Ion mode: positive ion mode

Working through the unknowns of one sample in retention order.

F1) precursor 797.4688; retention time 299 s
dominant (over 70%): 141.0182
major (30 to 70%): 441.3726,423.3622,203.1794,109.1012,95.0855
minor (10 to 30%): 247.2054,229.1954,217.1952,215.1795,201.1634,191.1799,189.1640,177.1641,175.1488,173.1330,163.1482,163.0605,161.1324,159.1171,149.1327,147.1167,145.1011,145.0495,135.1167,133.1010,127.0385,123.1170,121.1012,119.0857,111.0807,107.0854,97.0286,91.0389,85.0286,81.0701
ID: [M+H]+ of C42H68O14; a weak lead is Soyasaponin III, CC1(C)CC(O)C2(C)CCC3(C)C(=CCC4C5(C)CCC(OC6OC(C(=O)O)C(O)C(O)C6OC6OC(CO)C(O)C(O)C6O)C(C)(CO)C5CCC43C)C2C1 or something close to it. Confidence 0.52.
Peak assignments: m/z 81.0701 C6H9+; m/z 85.0286 C4H5O2+; m/z 91.0389 C3H7O3+; m/z 95.0855 C7H11+; m/z 97.0286 C5H5O2+; m/z 107.0854 C8H11+; m/z 109.1012 C8H13+; m/z 111.0807 C7H11O+; m/z 119.0857 C9H11+; m/z 121.1012 C9H13+; m/z 123.1170 C9H15+; m/z 127.0385 C6H7O3+; m/z 133.1010 C10H13+; m/z 135.1167 C10H15+; m/z 141.0182 C6H5O4+; m/z 145.0495 C6H9O4+; m/z 145.1011 C11H13+; m/z 147.1167 C11H15+; m/z 149.1327 C11H17+; m/z 159.1171 C12H15+; m/z 161.1324 C12H17+; m/z 163.0605 C6H11O5+; m/z 163.1482 C12H19+; m/z 173.1330 C13H17+; m/z 175.1488 C13H19+; m/z 177.1641 C13H21+; m/z 189.1640 C14H21+; m/z 191.1799 C14H23+; m/z 201.1634 C15H21+; m/z 203.1794 C15H23+; m/z 215.1795 C16H23+; m/z 217.1952 C16H25+; m/z 229.1954 C17H25+; m/z 247.2054 C17H27O+; m/z 423.3622 C30H47O+; m/z 441.3726 C30H49O2+
Possible structures for C42H68O14 [M+H]+ (probability): Soyasaponin III, CC1(C)CC(O)C2(C)CCC3(C)C(=CCC4C5(C)CCC(OC6OC(C(=O)O)C(O)C(O)C6OC6OC(CO)C(O)C(O)C6O)C(C)(CO)C5CCC43C)C2C1 (29%); something else (71%)

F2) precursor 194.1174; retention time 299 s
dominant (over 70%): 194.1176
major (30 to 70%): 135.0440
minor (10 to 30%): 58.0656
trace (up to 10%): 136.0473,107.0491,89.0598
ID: [M]+ of C11H16NO2; best candidate, uncertain: (4-carboxyphenyl)methyl-trimethylazanium, C[N+](C)(C)Cc1ccc(C(=O)O)cc1. Confidence 0.58.
Peak assignments: m/z 58.0656 C3H8N+; m/z 107.0491 C7H7O+ loss of C4H9NO; m/z 135.0440 C8H7O2+ loss of C3H9N; m/z 194.1176 C11H16NO2+ precursor
Possible structures for C11H16NO2 [M]+ (probability): (4-carboxyphenyl)methyl-trimethylazanium, C[N+](C)(C)Cc1ccc(C(=O)O)cc1 (58%); (3-carboxyphenyl)methyl-trimethylazanium, C[N+](C)(C)Cc1cccc(C(=O)O)c1 (6%); something else (36%)

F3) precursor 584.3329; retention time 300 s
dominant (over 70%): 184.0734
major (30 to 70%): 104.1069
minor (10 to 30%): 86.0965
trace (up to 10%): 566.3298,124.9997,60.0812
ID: A weak lead: LPC 22:6;O, C30H50NO8P, [M+H]+. Confidence 0.59.
Peak assignments: m/z 60.0812 C3H10N+; m/z 86.0965 C5H12N+; m/z 104.1069 C5H14NO+; m/z 124.9997 C2H6O4P+; m/z 184.0734 C5H15NO4P+

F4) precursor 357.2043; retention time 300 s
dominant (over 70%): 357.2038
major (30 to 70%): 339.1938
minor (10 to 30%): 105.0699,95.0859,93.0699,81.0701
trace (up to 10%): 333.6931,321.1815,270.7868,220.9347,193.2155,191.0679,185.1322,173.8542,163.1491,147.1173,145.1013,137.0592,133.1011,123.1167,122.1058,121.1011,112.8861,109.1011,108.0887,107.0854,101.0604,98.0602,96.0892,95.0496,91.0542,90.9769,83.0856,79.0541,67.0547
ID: Tentative composition C20H30NaO4+. Confidence 0.66.
Peak assignments: m/z 67.0547 C5H7+; m/z 79.0541 C6H7+; m/z 81.0701 C6H9+; m/z 83.0856 C6H11+; m/z 91.0542 C7H7+; m/z 93.0699 C7H9+; m/z 95.0496 C6H7O+; m/z 95.0859 C7H11+; m/z 101.0604 C5H9O2+; m/z 105.0699 C8H9+; m/z 107.0854 C8H11+; m/z 109.1011 C8H13+; m/z 121.1011 C9H13+; m/z 123.1167 C9H15+; m/z 133.1011 C10H13+; m/z 137.0592 C8H9O2+; m/z 145.1013 C11H13+; m/z 147.1173 C11H15+; m/z 163.1491 C12H19+; m/z 185.1322 C14H17+; m/z 191.0679 C9H12NaO3+; m/z 339.1938 C20H28NaO3+ loss of H2O; m/z 357.2038 C20H30NaO4+ precursor

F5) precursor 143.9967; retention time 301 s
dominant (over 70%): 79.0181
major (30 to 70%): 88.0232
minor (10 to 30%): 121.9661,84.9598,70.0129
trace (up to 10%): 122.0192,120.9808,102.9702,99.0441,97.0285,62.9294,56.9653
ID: Reads as inorganic or metal-containing ion. This scan alone may not settle the call. Confidence 0.78.

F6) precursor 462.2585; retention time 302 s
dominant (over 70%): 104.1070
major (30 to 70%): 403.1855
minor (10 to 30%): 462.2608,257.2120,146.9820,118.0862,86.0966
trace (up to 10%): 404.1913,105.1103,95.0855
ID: Probably LPC 12:0, C20H42NO7P, as [M+Na]+. Confidence 0.72.
Peak assignments: m/z 86.0966 C5H12N+; m/z 104.1070 C5H14NO+; m/z 118.0862 C5H12NO2+; m/z 146.9820 C2H5NaO4P+; m/z 257.2120 C15H29O3+; m/z 403.1855 C17H33NaO7P+ loss of C3H9N; m/z 462.2608 C20H42NNaO7P+ precursor

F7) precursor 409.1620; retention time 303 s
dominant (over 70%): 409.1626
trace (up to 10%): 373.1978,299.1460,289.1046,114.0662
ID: Tentative composition C22H26NaO6+.

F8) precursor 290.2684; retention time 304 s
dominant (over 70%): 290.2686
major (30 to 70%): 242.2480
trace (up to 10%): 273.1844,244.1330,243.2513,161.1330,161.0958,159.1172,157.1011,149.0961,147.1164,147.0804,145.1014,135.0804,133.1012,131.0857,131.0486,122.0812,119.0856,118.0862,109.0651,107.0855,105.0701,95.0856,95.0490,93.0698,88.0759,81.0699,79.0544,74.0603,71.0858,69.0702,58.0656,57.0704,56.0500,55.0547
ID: Candidate ion formulas, none certain: C16H36NO3+ 0.70. If C16H36NO3+: peaks explained: 242.2480 C15H32NO+, 147.1164 C11H15+, 133.1012 C10H13+, 122.0812 C4H12NO3+, 119.0856 C9H11+, 118.0862 C5H12NO2+, 109.0651 C7H9O+, 107.0855 C8H11+, 95.0856 C7H11+, 95.0490 C6H7O+, 93.0698 C7H9+, 88.0759 C4H10NO+, 81.0699 C6H9+, 74.0603 C3H8NO+, 71.0858 C5H11+, 69.0702 C5H9+, 58.0656 C3H8N+, 57.0704 C4H9+, 56.0500 C3H6N+. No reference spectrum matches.

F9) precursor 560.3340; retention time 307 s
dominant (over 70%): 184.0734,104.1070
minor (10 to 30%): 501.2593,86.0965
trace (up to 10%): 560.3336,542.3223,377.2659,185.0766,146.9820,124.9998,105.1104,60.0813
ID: Precursor loses C3H9N to 501.2593. Small ions: 104.1070 C5H14NO+, 86.0965 C5H12N+. Candidate ion formulas, none certain: C30H46N3O7+ 0.10. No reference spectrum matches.

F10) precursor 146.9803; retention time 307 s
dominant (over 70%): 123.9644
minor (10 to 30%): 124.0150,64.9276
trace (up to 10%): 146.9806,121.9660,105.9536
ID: Reads as inorganic or metal-containing ion. This scan alone may not settle the call. Confidence 0.78.

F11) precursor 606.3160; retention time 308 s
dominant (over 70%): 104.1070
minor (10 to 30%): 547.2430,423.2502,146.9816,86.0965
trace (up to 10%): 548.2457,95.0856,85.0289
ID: A weak lead: LPC 22:6;O, C30H50NO8P, [M+Na]+. Confidence 0.58.
Peak assignments: m/z 85.0289 C4H5O2+; m/z 86.0965 C5H12N+; m/z 104.1070 C5H14NO+; m/z 146.9816 C2H5NaO4P+; m/z 547.2430 C27H41NaO8P+ loss of C3H9N

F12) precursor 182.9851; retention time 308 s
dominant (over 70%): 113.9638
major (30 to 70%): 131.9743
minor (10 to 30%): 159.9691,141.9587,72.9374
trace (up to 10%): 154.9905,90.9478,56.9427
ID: Reads as inorganic or metal-containing ion. Confidence 0.80.

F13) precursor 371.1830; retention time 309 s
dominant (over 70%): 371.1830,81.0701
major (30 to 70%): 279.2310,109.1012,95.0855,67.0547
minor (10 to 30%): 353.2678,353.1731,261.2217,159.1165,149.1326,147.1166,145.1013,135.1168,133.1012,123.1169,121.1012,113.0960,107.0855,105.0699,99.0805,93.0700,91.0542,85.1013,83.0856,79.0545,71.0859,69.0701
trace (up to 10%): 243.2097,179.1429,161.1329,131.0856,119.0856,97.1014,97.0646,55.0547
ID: Tentative composition C20H28NaO5+. Confidence 0.86.
Peak assignments: m/z 55.0547 C4H7+; m/z 67.0547 C5H7+; m/z 69.0701 C5H9+; m/z 71.0859 C5H11+; m/z 79.0545 C6H7+; m/z 81.0701 C6H9+; m/z 83.0856 C6H11+; m/z 85.1013 C6H13+; m/z 91.0542 C7H7+; m/z 93.0700 C7H9+; m/z 95.0855 C7H11+; m/z 97.0646 C6H9O+; m/z 97.1014 C7H13+; m/z 99.0805 C6H11O+; m/z 105.0699 C8H9+; m/z 107.0855 C8H11+; m/z 109.1012 C8H13+; m/z 113.0960 C7H13O+; m/z 119.0856 C9H11+; m/z 121.1012 C9H13+; m/z 123.1169 C9H15+; m/z 131.0856 C10H11+; m/z 133.1012 C10H13+; m/z 135.1168 C10H15+; m/z 145.1013 C11H13+; m/z 147.1166 C11H15+; m/z 149.1326 C11H17+; m/z 159.1165 C12H15+; m/z 161.1329 C12H17+; m/z 179.1429 C12H19O+; m/z 353.1731 C20H26NaO4+ loss of H2O; m/z 371.1830 C20H28NaO5+ precursor

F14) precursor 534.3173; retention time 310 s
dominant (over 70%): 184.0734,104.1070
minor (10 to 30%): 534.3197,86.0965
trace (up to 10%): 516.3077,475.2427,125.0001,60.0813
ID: Probably PC 18:2, C26H48NO8P, as [M+H]+. Confidence 0.88.
Peak assignments: m/z 60.0813 C3H10N+; m/z 86.0965 C5H12N+; m/z 104.1070 C5H14NO+; m/z 125.0001 C2H6O4P+; m/z 184.0734 C5H15NO4P+; m/z 534.3197 C26H49NO8P+ precursor

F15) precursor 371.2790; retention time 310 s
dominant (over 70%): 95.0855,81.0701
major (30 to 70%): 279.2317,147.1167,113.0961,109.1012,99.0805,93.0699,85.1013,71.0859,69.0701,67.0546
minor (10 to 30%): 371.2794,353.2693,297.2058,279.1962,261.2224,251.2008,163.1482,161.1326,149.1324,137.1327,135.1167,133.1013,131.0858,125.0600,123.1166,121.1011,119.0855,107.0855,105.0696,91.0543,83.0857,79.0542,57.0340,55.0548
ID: C21H39O5+; most likely C21H38O5 as [M+H]+. No structure assigned. Confidence 0.72.
Peak assignments: m/z 55.0548 C4H7+; m/z 57.0340 C3H5O+; m/z 67.0546 C5H7+; m/z 69.0701 C5H9+; m/z 71.0859 C5H11+; m/z 79.0542 C6H7+; m/z 81.0701 C6H9+; m/z 83.0857 C6H11+; m/z 85.1013 C6H13+; m/z 91.0543 C7H7+; m/z 93.0699 C7H9+; m/z 95.0855 C7H11+; m/z 99.0805 C6H11O+; m/z 105.0696 C8H9+; m/z 107.0855 C8H11+; m/z 109.1012 C8H13+; m/z 113.0961 C7H13O+; m/z 119.0855 C9H11+; m/z 121.1011 C9H13+; m/z 123.1166 C9H15+; m/z 125.0600 C7H9O2+; m/z 131.0858 C10H11+; m/z 133.1013 C10H13+; m/z 135.1167 C10H15+; m/z 137.1327 C10H17+; m/z 147.1167 C11H15+; m/z 149.1324 C11H17+; m/z 161.1326 C12H17+; m/z 163.1482 C12H19+; m/z 251.2008 C16H27O2+; m/z 261.2224 C18H29O+; m/z 279.2317 C18H31O2+ loss of C3H8O3; m/z 297.2058 C17H29O4+ loss of C4H10O; m/z 353.2693 C21H37O4+ loss of H2O; m/z 371.2794 C21H39O5+ precursor

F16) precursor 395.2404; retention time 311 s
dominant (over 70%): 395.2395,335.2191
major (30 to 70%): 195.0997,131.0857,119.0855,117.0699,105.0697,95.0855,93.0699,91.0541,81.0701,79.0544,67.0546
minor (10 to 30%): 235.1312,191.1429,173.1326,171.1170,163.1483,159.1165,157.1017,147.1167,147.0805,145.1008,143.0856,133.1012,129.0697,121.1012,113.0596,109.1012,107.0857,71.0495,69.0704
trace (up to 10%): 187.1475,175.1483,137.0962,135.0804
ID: C20H36NaO6+; most likely C20H36O6 as [M+Na]+. No structure assigned. Confidence 0.79.
Peak assignments: m/z 67.0546 C5H7+; m/z 69.0704 C5H9+; m/z 71.0495 C4H7O+; m/z 79.0544 C6H7+; m/z 81.0701 C6H9+; m/z 91.0541 C7H7+; m/z 93.0699 C7H9+; m/z 95.0855 C7H11+; m/z 105.0697 C8H9+; m/z 107.0857 C8H11+; m/z 109.1012 C8H13+; m/z 113.0596 C6H9O2+; m/z 117.0699 C9H9+; m/z 119.0855 C9H11+; m/z 121.1012 C9H13+; m/z 129.0697 C10H9+; m/z 131.0857 C10H11+; m/z 133.1012 C10H13+; m/z 135.0804 C9H11O+; m/z 137.0962 C9H13O+; m/z 143.0856 C11H11+; m/z 145.1008 C11H13+; m/z 147.0805 C10H11O+; m/z 147.1167 C11H15+; m/z 157.1017 C12H13+; m/z 159.1165 C12H15+; m/z 163.1483 C12H19+; m/z 171.1170 C13H15+; m/z 173.1326 C13H17+; m/z 175.1483 C13H19+; m/z 187.1475 C14H19+; m/z 191.1429 C13H19O+; m/z 195.0997 C9H16NaO3+; m/z 235.1312 C12H20NaO3+; m/z 335.2191 C18H32NaO4+ loss of C2H4O2; m/z 395.2395 C20H36NaO6+ precursor
